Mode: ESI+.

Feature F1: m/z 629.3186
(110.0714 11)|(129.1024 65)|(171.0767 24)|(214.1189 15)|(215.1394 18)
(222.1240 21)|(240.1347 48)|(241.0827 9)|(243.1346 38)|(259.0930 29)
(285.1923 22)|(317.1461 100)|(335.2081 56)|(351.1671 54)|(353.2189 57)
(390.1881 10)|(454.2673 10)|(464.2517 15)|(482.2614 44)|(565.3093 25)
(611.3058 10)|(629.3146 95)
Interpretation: By mass alone: 171.0767 C7H11N2O3+, 110.0714 C5H8N3+. Formula candidates: C32H45N4O9+, score 0.34. Retention 101 s.

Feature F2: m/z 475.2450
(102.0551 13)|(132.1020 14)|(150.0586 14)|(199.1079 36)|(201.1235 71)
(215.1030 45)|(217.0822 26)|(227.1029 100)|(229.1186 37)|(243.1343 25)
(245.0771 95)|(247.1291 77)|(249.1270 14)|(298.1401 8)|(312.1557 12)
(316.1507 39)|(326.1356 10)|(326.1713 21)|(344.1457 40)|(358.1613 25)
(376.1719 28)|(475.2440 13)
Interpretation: By mass alone: 132.1020 C6H14NO2+, 102.0551 C4H8NO2+. Retention 108 s.

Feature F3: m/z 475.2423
(102.0550 8) (C4H8NO2+)|(129.1023 6)|(132.1020 14) (C6H14NO2+)|(183.1130 5) (C9H15N2O2+)|(199.1079 10) (C9H15N2O3+)
(201.1235 93) (C9H17N2O3+)|(215.1030 16) (C9H15N2O4+)|(217.0822 10) (C8H13N2O5+)|(227.1029 26) (C10H15N2O4+)|(229.1186 42) (C10H17N2O4+)
(243.1343 10) (C11H19N2O4+)|(245.0771 36) (C9H13N2O6+)|(247.1291 100) (C10H19N2O5+)|(248.1327 6)|(312.1557 11) (C14H22N3O5+ (C6H13NO4 lost))
(316.1507 15) (C13H22N3O6+ (C7H13NO3 lost))|(326.1714 6) (C15H24N3O5+ (C5H11NO4 lost))|(340.1507 6) (C15H22N3O6+ (C5H13NO3 lost))|(344.1456 18) (C14H22N3O7+ (C6H13NO2 lost))|(358.1613 17) (C15H24N3O7+ (C5H11NO2 lost))
(376.1720 15) (C15H26N3O8+ (C5H9NO lost))|(475.2428 7) (C20H35N4O9+ precursor)
Interpretation: Ion C20H35N4O9+, likely [M+H]+ of C20H34N4O9; structure open. This scan alone may not settle the call. Retention 108 s.

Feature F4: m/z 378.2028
(129.1024 5)|(136.0759 22) (C8H10NO+)|(157.0611 4)|(158.0967 10) (C11H12N+)|(169.1338 4) (C9H17N2O+)
(200.1396 4)|(221.0594 8)|(233.1288 100) (C13H17N2O2+ (C6H11NO3 lost))|(234.1324 8)|(257.1499 5) (C12H21N2O4+ (C7H7NO lost))
(261.1237 31) (C14H17N2O3+ (C5H11NO2 lost))|(262.1273 3)|(279.1343 9) (C14H19N2O4+ (C5H9NO lost))|(281.1500 29) (C14H21N2O4+ (C5H7NO lost))|(297.0536 10)
(341.1713 3)|(378.2028 7) (C19H28N3O5+ precursor)
Interpretation: Tentatively Pro-Tyr-Val, CC(C)C(NC(=O)C(Cc1ccc(O)cc1)NC(=O)C1CCCN1)C(=O)O or a related isomer (C19H27N3O5, [M+H]+). Retention 109 s.
Candidates for C19H27N3O5 [M+H]+, with the chance of each: Pro-Tyr-Val, CC(C)C(NC(=O)C(Cc1ccc(O)cc1)NC(=O)C1CCCN1)C(=O)O, p=33% | something else, p=67%

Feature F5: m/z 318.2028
(114.0914 3)|(132.1019 4) (C6H14NO2+ (C8H14N2O3 lost))|(159.1129 100) (C7H15N2O2+ (C7H13NO3 lost))|(160.1160 4)|(173.1285 16) (C8H17N2O2+ (C6H11NO3 lost))
(187.1077 24) (C8H15N2O3+ (C6H13NO2 lost))
Interpretation: Ion C14H28N3O5+, likely [M+H]+ of C14H27N3O5; structure open. Likely class: Carboxylic acids and derivatives. Retention 112 s.
Candidates for C14H27N3O5 [M+H]+, with the chance of each: Ser-Val-Leu, CC(C)CC(NC(=O)C(NC(=O)C(N)CO)C(C)C)C(=O)O, p=25% | Ser-Val-Ile, CCC(C)C(NC(=O)C(NC(=O)C(N)CO)C(C)C)C(=O)O, p=12% | something else, p=63%

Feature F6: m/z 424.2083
(102.0551 5) (C4H8NO2+)|(110.0714 6) (C5H8N3+)|(116.0708 3)|(129.1024 6)|(136.0759 6) (C8H10NO+)
(165.0549 3)|(182.0815 12) (C9H12NO3+)|(183.1494 4)|(197.1287 5) (C10H17N2O2+)|(213.1237 42) (C10H17N2O3+)
(214.1272 7)|(215.1394 100) (C10H19N2O3+)|(216.1431 5)|(243.1343 47) (C11H19N2O4+ (C9H11NO3 lost))|(244.1380 4)
(247.1081 10) (C13H15N2O3+ (C7H15NO4 lost))|(293.1136 37) (C14H17N2O5+ (C6H13NO2 lost))|(294.1170 3)
Interpretation: Tentatively Ile-Tyr-Glu, CCC(C)C(N)C(=O)NC(Cc1ccc(O)cc1)C(=O)NC(CCC(=O)O)C(=O)O or a related isomer (C20H29N3O7, [M+H]+). Retention 118 s.

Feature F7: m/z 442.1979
(129.1024 5)|(136.0759 30) (C8H10NO+)|(182.0814 4)|(233.1288 100) (C13H17N2O2+)|(234.1323 8)
(261.1237 28) (C14H17N2O3+ (C9H11NO3 lost))|(279.1343 25) (C14H19N2O4+ (C9H9NO2 lost))|(345.1450 19) (C18H21N2O5+ (C5H7NO lost))|(346.1485 3)|(442.1978 6) (C23H28N3O6+ precursor)
Interpretation: Tentatively Pro-Tyr-Tyr, O=C(O)C(Cc1ccc(O)cc1)NC(=O)C(Cc1ccc(O)cc1)NC(=O)C1CCCN1 or a related isomer (C23H27N3O6, [M+H]+). Likely class: Polypeptides. Retention 118 s.
Candidates for C23H27N3O6 [M+H]+, with the chance of each: Pro-Tyr-Tyr, O=C(O)C(Cc1ccc(O)cc1)NC(=O)C(Cc1ccc(O)cc1)NC(=O)C1CCCN1, p=38% | something else, p=62%

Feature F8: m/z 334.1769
(120.0810 23)|(129.1024 4)|(141.1024 6) (C7H13N2O+ (C10H11NO3 lost))|(169.0974 4) (C8H13N2O2+ (C9H11NO2 lost))|(217.1340 100) (C13H17N2O+ (C4H7NO3 lost))
(218.1375 8)|(237.1238 36) (C12H17N2O3+ (C5H7NO lost))|(245.1289 30) (C14H17N2O2+ (C3H7NO2 lost))|(263.1395 12) (C14H19N2O3+ (C3H5NO lost))|(334.1767 9) (C17H24N3O4+ precursor)
Interpretation: Tentatively Pro-Phe-Ala, CC(NC(=O)C(Cc1ccccc1)NC(=O)C1CCCN1)C(=O)O or a related isomer (C17H23N3O4, [M+H]+). Likely class: Polypeptides. Retention 119 s.
Candidates for C17H23N3O4 [M+H]+, with the chance of each: Pro-Phe-Ala, CC(NC(=O)C(Cc1ccccc1)NC(=O)C1CCCN1)C(=O)O, p=38% | something else, p=62%

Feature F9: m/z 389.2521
(102.0551 11) (C4H8NO2+)|(110.0715 9) (C5H8N3+)|(116.0708 8) (C5H10NO2+)|(120.0810 10)|(129.1024 27)
(130.0500 11) (C5H8NO3+)|(132.1021 6) (C6H14NO2+)|(136.0760 10) (C8H10NO+)|(144.0658 6) (C6H10NO3+)|(197.1287 7) (C10H17N2O2+ (C6H16N4O3 lost))
(217.1340 15) (C13H17N2O+ (C3H16N4O4 lost))|(231.1707 13) (C11H23N2O3+ (C5H10N4O2 lost))|(232.1407 6) (C8H18N5O3+ (C8H15NO2 lost))|(240.1347 13) (C11H18N3O3+ (C5H15N3O2 lost))|(241.1296 13) (C10H17N4O3+ (C6H16N2O2 lost))
(243.1344 8) (C11H19N2O4+ (C5H14N4O lost))|(245.1292 9) (C14H17N2O2+ (C2H16N4O3 lost))|(258.1566 9) (C10H20N5O3+ (C6H13NO2 lost))|(273.1239 5)|(276.1672 72) (C10H22N5O4+ (C6H11NO lost))
(345.2259 5) (C14H29N6O4+ (C2H4O lost))|(389.2514 100) (C16H33N6O5+ precursor)
Interpretation: Ion formula probably C16H33N6O5+. Retention 120 s.

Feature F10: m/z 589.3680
(110.0715 7) (C5H8N3+)|(116.0708 2) (C5H10NO2+)|(129.1024 14)|(132.1021 3) (C6H14NO2+)|(155.0816 3) (C7H11N2O2+)
(171.0767 3) (C7H11N2O3+)|(173.1287 4) (C8H17N2O2+)|(187.1080 6) (C8H15N2O3+)|(197.1288 3) (C10H17N2O2+)|(201.1235 5) (C9H17N2O3+)
(215.1031 7) (C9H15N2O4+)|(215.1394 2) (C10H19N2O3+)|(229.1189 3) (C10H17N2O4+)|(229.1552 2) (C11H21N2O3+)|(241.1297 5) (C10H17N4O3+)
(243.1342 2) (C11H19N2O4+)|(247.1300 4)|(372.2246 4) (C16H30N5O5+)|(458.2728 4) (C19H36N7O6+ (C6H13NO2 lost))|(476.2837 37) (C19H38N7O7+ (C6H11NO lost))
(477.2870 4)|(589.3678 100) (C25H49N8O8+ precursor)
Interpretation: Ion C25H49N8O8+, likely [M+H]+ of C25H48N8O8; structure open. Retention 120 s.

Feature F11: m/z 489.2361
(104.0529 31) (C4H10NS+)|(120.0809 14)|(129.1023 20)|(148.0606 15) (C5H10NO4+)|(181.0974 16) (C9H13N2O2+)
(183.1494 37) (C10H19N2O+)|(201.1058 45) (C9H17N2OS+)|(211.1443 62) (C11H19N2O2+)|(217.1339 51) (C13H17N2O+)|(229.1009 40)
(229.1180 8) (C10H17N2O4+)|(243.1342 10) (C11H19N2O4+)|(245.1136 25) (C10H17N2O5+)|(245.1287 29) (C14H17N2O2+)|(261.1448 37) (C11H21N2O5+)
(324.1743 7) (C16H26N3O2S+ (C5H11NO5 lost))|(342.1661 28) (C15H24N3O6+ (C6H13NOS lost))|(342.1851 100) (C16H28N3O3S+ (C5H9NO4 lost))|(343.1880 12)|(358.1977 96) (C16H28N3O6+ (C5H9NOS lost))
(359.2010 10)|(489.2380 67) (C21H37N4O7S+ precursor)
Interpretation: Ion formula probably C21H37N4O7S+. Retention 122 s.

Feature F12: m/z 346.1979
(120.0809 5)|(129.1023 8)|(132.1020 30) (C6H14NO2+)|(143.1180 11) (C7H15N2O+)|(169.0973 52) (C8H13N2O2+ (C7H15NO4 lost))
(183.1130 6) (C9H15N2O2+ (C6H13NO4 lost))|(187.1079 100) (C8H15N2O3+ (C7H13NO3 lost))|(188.1113 5)|(201.1235 40) (C9H17N2O3+ (C6H11NO3 lost))|(212.0919 7) (C10H14NO4+ (C5H14N2O2 lost))
(215.1029 91) (C9H15N2O4+ (C6H13NO2 lost))|(216.1065 5)|(229.1186 19) (C10H17N2O4+ (C5H11NO2 lost))|(247.1291 78) (C10H19N2O5+ (C5H9NO lost))|(248.1326 4)
(249.1235 3)|(282.1812 3)
Interpretation: Tentatively Ile-Asp-Val, CCC(C)C(N)C(=O)NC(CC(=O)O)C(=O)NC(C(=O)O)C(C)C or a related isomer (C15H27N3O6, [M+H]+). Likely class: Polypeptides. Retention 123 s.

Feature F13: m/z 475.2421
(110.0714 54) (C5H8N3+)|(116.0708 29) (C5H10NO2+)|(120.0810 28)|(129.1024 86)|(132.1020 45) (C6H14NO2+)
(136.0759 70) (C8H10NO+)|(183.1132 31) (C9H15N2O2+)|(197.1287 26) (C10H17N2O2+)|(201.1236 74) (C9H17N2O3+)|(215.1394 75) (C10H19N2O3+)
(229.1188 74) (C10H17N2O4+)|(231.0616 30) (C8H11N2O6+)|(233.1288 100) (C13H17N2O2+)|(244.1290 18) (C10H18N3O4+)|(245.0773 22) (C9H13N2O6+)
(247.1292 75) (C10H19N2O5+)|(257.1288 19) (C15H17N2O2+)|(261.1237 61) (C14H17N2O3+)|(298.1403 21) (C13H20N3O5+ (C7H15NO4 lost))|(312.1922 66) (C15H26N3O4+ (C5H9NO5 lost))
(344.1456 48) (C14H22N3O7+ (C6H13NO2 lost))|(362.1561 29) (C14H24N3O8+ (C6H11NO lost))
Interpretation: Ion C20H35N4O9+, likely [M+H]+ of C20H34N4O9; structure open. This scan alone may not settle the call. Retention 132 s.

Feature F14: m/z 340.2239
(167.1545 100) (C10H19N2+ (C7H11NO4 lost))|(168.1578 6)|(195.1494 89) (C11H19N2O+ (C6H11NO3 lost))|(196.1528 6)|(223.1445 83) (C12H19N2O2+ (C5H11NO2 lost))
(224.1479 6)|(243.1707 27) (C12H23N2O3+ (C5H7NO lost))|(340.2236 23) (C17H30N3O4+ precursor)
Interpretation: Ion formula probably C17H30N3O4+. Retention 133 s.

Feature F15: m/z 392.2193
(120.0809 7)|(129.1024 4)|(136.0759 4) (C8H10NO+)|(166.0866 7) (C9H12NO2+)|(181.0975 4)
(182.0815 6) (C9H12NO3+)|(183.1495 20) (C10H19N2O+)|(209.0924 4)|(211.1444 13) (C11H19N2O2+ (C9H11NO3 lost))|(279.1344 100) (C14H19N2O4+ (C6H11NO lost))
(280.1379 9)|(392.2185 7) (C20H30N3O5+ precursor)
Interpretation: Tentatively Ile-Pro-Tyr, CCC(C)C(N)C(=O)N1CCCC1C(=O)NC(Cc1ccc(O)cc1)C(=O)O or a related isomer (C20H29N3O5, [M+H]+). Likely class: Carboxylic acids and derivatives. Retention 134 s.
Candidates for C20H29N3O5 [M+H]+, with the chance of each: Ile-Pro-Tyr, CCC(C)C(N)C(=O)N1CCCC1C(=O)NC(Cc1ccc(O)cc1)C(=O)O, p=16% | Leu-Pro-Tyr, CC(C)CC(N)C(=O)N1CCCC1C(=O)NC(Cc1ccc(O)cc1)C(=O)O, p=11% | something else, p=73%

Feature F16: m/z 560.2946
(110.0714 57) (C5H8N3+)|(120.0811 25)|(129.1024 100)|(132.1021 61) (C6H14NO2+)|(136.0759 35) (C8H10NO+)
(143.1181 20) (C7H15N2O+)|(156.0771 15) (C6H10N3O2+)|(171.0766 17) (C7H11N2O3+)|(171.1132 19) (C8H15N2O2+)|(189.1234 17) (C8H17N2O3+)
(201.1234 21) (C9H17N2O3+)|(211.1442 15) (C11H19N2O2+)|(215.1395 70) (C10H19N2O3+)|(226.1192 21) (C10H16N3O3+)|(229.1189 18) (C10H17N2O4+)
(229.1551 29) (C11H21N2O3+)|(243.1342 75) (C11H19N2O4+)|(256.1660 16) (C12H22N3O3+)|(259.0930 23) (C10H15N2O6+)|(300.1558 63) (C13H22N3O5+)
(336.1558 19) (C16H22N3O5+)|(433.2088 64)
Interpretation: Ion C24H42N5O10+, likely [M+H]+ of C24H41N5O10; structure open. Retention 137 s.

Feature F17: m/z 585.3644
(110.0715 10) (C5H8N3+)|(120.0810 6)|(129.1024 35)|(136.0761 7) (C8H10NO+)|(183.1493 8) (C10H19N2O+)
(197.1287 8) (C10H17N2O2+)|(199.1081 27) (C9H15N2O3+)|(211.1444 8) (C11H19N2O2+)|(215.1393 8) (C10H19N2O3+)|(227.1031 100) (C10H15N2O4+)
(229.1188 12) (C10H17N2O4+)|(243.1344 14) (C11H19N2O4+)|(245.1138 10) (C10H17N2O5+)|(326.1716 13) (C15H24N3O5+)|(340.1872 8) (C16H26N3O5+)
(344.1822 93) (C15H26N3O6+)|(358.1978 65) (C16H28N3O6+)|(359.2007 8)|(415.2192 10) (C18H31N4O7+ (C9H18N2O lost))|(487.2401 10)
(541.3458 10)|(585.3629 9) (C27H49N6O8+ precursor)
Interpretation: Ion formula probably C27H49N6O8+. Retention 139 s.

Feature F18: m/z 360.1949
(104.0530 14) (C4H10NS+)|(116.0708 13) (C5H10NO2+)|(120.0809 7)|(129.1024 5)|(153.1025 72) (C8H13N2O+)
(154.1058 3)|(201.1059 100) (C9H17N2OS+ (C7H13NO3 lost))|(202.1096 5)|(213.1237 6) (C10H17N2O3+ (C6H13NOS lost))|(217.1340 71) (C13H17N2O+ (C3H13NO3S lost))
(218.1374 6)|(229.1009 49) (C10H17N2O2S+ (C6H13NO2 lost))|(229.1549 3)|(245.1289 25) (C14H17N2O2+ (C2H13NO2S lost))|(247.1114 4)
(263.1408 68)|(264.1436 5)|(279.1342 4)|(360.1935 28) (C16H30N3O4S+ precursor)
Interpretation: Ion C16H30N3O4S+, likely [M+H]+ of C16H29N3O4S; structure open. Retention 140 s.

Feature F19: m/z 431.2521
(102.0551 28) (C4H8NO2+)|(110.0715 26) (C5H8N3+)|(116.0708 18) (C5H10NO2+)|(120.0809 43)|(129.1024 80)
(132.1021 37) (C6H14NO2+)|(136.0759 20) (C8H10NO+)|(143.1181 45) (C7H15N2O+)|(144.0658 18) (C6H10NO3+)|(171.1131 61) (C8H15N2O2+)
(186.0876 36) (C7H12N3O3+)|(187.0716 39) (C7H11N2O4+)|(197.1288 34) (C10H17N2O2+)|(199.1080 42) (C9H15N2O3+)|(201.1236 34) (C9H17N2O3+)
(203.1393 31) (C9H19N2O3+)|(227.1031 34) (C10H15N2O4+)|(229.1188 47) (C10H17N2O4+)|(243.1344 100) (C11H19N2O4+ (C8H16N2O3 lost))|(300.1558 39) (C13H22N3O5+ (C6H13NO2 lost))
(300.2037 19)|(316.1297 18)
Interpretation: Ion C19H35N4O7+, likely [M+H]+ of C19H34N4O7; structure open. Retention 141 s.

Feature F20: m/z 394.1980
(110.0715 10) (C5H8N3+)|(120.0810 15)|(128.1072 5) (C7H14NO+)|(129.1024 17)|(136.0759 10) (C8H10NO+)
(166.0866 14) (C9H12NO2+)|(183.1131 5) (C9H15N2O2+)|(201.1237 34) (C9H17N2O3+ (C10H11NO3 lost))|(213.1238 6) (C10H17N2O3+ (C9H11NO3 lost))|(229.1188 19) (C10H17N2O4+ (C9H11NO2 lost))
(234.1241 39) (C12H16N3O2+ (C7H12O4 lost))|(235.1087 7) (C12H15N2O3+ (C7H13NO3 lost))|(235.1557 100)|(236.1594 7)|(249.1602 7) (C14H21N2O2+ (C5H7NO4 lost))
(263.1507 34)|(269.1612 7)|(277.1187 9) (C14H17N2O4+ (C5H11NO2 lost))|(281.1137 27) (C13H17N2O5+ (C6H11NO lost))|(281.1614 48)
(329.0799 5)|(394.1964 7) (C19H28N3O6+ precursor)
Interpretation: The ion is C19H28N3O6+. This scan alone may not settle the call. Retention 145 s.

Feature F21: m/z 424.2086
(132.1021 6) (C6H14NO2+)|(136.0759 77) (C8H10NO+)|(137.0791 3)|(197.1286 6) (C10H17N2O2+)|(202.0864 15) (C12H12NO2+)
(213.1236 13) (C10H17N2O3+)|(243.1343 27) (C11H19N2O4+ (C9H11NO3 lost))|(247.1080 6) (C13H15N2O3+ (C7H15NO4 lost))|(265.1186 100) (C13H17N2O4+ (C7H13NO3 lost))|(266.1221 7)
(293.1135 32) (C14H17N2O5+ (C6H13NO2 lost))
Interpretation: Tentatively Tyr-Leu-Glu, CC(C)CC(NC(=O)C(N)Cc1ccc(O)cc1)C(=O)NC(CCC(=O)O)C(=O)O or a related isomer (C20H29N3O7, [M+H]+). Retention 148 s.

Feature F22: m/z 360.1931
(116.0707 15) (C5H10NO2+)|(120.0809 21)|(132.1021 5) (C6H14NO2+)|(183.1131 8) (C9H15N2O2+ (C10H11NO2 lost))|(201.1236 25) (C9H17N2O3+ (C10H9NO lost))
(213.1237 69) (C10H17N2O3+ (C9H9NO lost))|(214.1272 4)|(217.1339 100) (C13H17N2O+ (C6H9NO3 lost))|(218.1373 8)|(229.1186 17) (C10H17N2O4+ (C9H9N lost))
(229.1550 5) (C11H21N2O3+ (C8H5NO lost))|(245.1288 46) (C14H17N2O2+ (C5H9NO2 lost))|(246.1321 4)|(247.1291 14)|(263.1393 7) (C14H19N2O3+ (C5H7NO lost))
(360.1922 8) (C19H26N3O4+ precursor)
Interpretation: Likely Phe-Pro-Pro, NC(Cc1ccccc1)C(=O)N1CCCC1C(=O)N1CCCC1C(=O)O or a close isomer (C19H25N3O4, [M+H]+). Likely class: Polypeptides. Retention 149 s.
Candidates for C19H25N3O4 [M+H]+, with the chance of each: Phe-Pro-Pro, NC(Cc1ccccc1)C(=O)N1CCCC1C(=O)N1CCCC1C(=O)O, p=74% | Pro-Phe-Pro, O=C(NC(Cc1ccccc1)C(=O)N1CCCC1C(=O)O)C1CCCN1, p=6% | something else, p=20%

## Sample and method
Source: Pseudomonas sp. GV034
Acquired on: Q Exactive
Medium: R2A
Extract: methanol-water (1:1)
Strain: Pseudomonas sp. GV034
Method: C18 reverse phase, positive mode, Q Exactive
Material: culture supernatant
Data set: Populus trees 153 microbial isolates
Accession: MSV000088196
